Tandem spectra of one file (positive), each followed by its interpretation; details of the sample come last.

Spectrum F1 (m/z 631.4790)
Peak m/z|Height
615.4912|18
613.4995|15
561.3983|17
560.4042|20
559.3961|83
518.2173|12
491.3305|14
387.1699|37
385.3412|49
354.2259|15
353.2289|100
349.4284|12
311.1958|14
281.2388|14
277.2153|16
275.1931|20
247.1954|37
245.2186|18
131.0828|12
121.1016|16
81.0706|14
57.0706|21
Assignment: By mass alone: 121.1016 C9H13+, 81.0706 C6H9+, 57.0706 C4H9+. No confident formula. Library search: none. RT 444 s.

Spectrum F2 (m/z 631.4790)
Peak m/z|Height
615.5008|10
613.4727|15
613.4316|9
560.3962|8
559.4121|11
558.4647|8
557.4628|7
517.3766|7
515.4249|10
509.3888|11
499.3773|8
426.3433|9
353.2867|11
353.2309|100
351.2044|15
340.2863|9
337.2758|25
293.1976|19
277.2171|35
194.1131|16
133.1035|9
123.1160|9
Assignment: No confident formula. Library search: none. RT 443 s.

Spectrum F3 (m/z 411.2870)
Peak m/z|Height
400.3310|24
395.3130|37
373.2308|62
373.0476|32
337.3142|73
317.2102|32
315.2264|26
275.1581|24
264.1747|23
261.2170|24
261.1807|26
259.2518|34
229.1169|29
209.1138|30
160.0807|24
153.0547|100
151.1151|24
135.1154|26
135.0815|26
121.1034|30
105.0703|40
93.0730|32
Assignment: By mass alone: 135.0815 C9H11O+, 105.0703 C8H9+. No confident formula. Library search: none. RT 443 s.

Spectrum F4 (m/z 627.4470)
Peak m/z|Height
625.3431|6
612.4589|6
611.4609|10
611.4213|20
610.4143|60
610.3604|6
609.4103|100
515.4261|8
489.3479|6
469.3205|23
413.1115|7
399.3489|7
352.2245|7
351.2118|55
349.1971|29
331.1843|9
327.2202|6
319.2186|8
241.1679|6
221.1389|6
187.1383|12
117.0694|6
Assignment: By mass alone: 117.0694 C9H9+. No confident formula. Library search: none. RT 435 s.

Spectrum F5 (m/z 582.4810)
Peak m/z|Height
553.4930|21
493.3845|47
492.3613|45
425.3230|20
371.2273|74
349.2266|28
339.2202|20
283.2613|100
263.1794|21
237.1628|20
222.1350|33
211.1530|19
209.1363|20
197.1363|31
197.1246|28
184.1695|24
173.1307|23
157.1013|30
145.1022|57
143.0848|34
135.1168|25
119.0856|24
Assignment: By mass alone: 157.1013 C12H13+, 145.1022 C11H13+, 135.1168 C10H15+. No confident formula. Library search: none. RT 444 s.

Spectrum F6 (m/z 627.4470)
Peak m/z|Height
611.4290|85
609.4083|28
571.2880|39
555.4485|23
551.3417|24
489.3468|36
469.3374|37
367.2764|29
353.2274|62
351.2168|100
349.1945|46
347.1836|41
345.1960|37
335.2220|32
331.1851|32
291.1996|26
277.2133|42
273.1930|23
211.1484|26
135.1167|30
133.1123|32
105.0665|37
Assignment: By mass alone: 135.1167 C10H15+, 105.0665 C3H9N2O2+. No confident formula. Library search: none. RT 437 s.

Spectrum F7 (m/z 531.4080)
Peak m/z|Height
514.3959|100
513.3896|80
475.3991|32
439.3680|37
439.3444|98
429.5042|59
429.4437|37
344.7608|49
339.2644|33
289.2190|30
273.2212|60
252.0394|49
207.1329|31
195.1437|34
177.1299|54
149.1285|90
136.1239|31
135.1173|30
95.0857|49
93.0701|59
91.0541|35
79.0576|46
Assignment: By mass alone: 149.1285 C6H17N2O2+, 95.0857 C7H11+, 93.0701 C7H9+. No confident formula. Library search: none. RT 439 s.

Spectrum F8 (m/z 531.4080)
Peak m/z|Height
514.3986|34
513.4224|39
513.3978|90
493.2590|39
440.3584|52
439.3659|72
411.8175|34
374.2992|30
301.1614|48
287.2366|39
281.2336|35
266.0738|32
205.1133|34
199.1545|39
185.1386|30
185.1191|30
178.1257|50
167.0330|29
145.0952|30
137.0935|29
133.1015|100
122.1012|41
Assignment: Losses from the precursor: H2O to 513.3978. By mass alone: 133.1015 C10H13+. No confident formula. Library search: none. RT 440 s.

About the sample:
Organism or sample type: Lecanicillium psalliotae
Acquired on: Xevo TQ MS
Strain: H35
Medium: oats
Data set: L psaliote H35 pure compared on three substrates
